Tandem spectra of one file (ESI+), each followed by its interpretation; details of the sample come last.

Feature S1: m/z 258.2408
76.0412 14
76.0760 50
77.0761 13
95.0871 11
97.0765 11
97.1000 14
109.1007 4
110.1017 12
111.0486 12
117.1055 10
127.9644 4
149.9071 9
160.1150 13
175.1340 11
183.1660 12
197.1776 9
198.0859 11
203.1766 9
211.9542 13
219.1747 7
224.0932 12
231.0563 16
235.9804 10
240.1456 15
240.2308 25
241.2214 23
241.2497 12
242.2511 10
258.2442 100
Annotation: Mass differences fit H2O to 240.2308. By mass alone: 97.1000 C7H13+. tR 340 s.

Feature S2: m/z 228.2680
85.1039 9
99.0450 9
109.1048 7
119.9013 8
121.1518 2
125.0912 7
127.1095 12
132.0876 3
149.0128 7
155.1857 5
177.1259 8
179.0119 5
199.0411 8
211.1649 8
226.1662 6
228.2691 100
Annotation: Tentative composition C15H34N+. tR 341 s.

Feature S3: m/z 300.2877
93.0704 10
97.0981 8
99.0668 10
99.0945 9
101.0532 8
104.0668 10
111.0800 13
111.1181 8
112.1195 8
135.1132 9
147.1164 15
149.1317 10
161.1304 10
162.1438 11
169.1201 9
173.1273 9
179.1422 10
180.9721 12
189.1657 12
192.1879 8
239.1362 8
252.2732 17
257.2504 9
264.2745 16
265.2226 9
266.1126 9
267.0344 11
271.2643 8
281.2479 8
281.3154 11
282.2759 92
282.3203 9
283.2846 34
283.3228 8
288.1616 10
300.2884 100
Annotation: Ion formula C18H38NO2+; adduct and structure open. tR 340 s.

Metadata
Species: Homo sapiens
Instrument: maXis
Method: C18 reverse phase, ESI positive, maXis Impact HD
Extract: ethanol-water (1:1)
Material: skin swab, index finger
Clinical group: healthy
Title: Forensic study, swabs of hands and objects, 80 volunteers.
Keywords: Forensic, Objects, Human habitat, Hands, Skin, Swab
MassIVE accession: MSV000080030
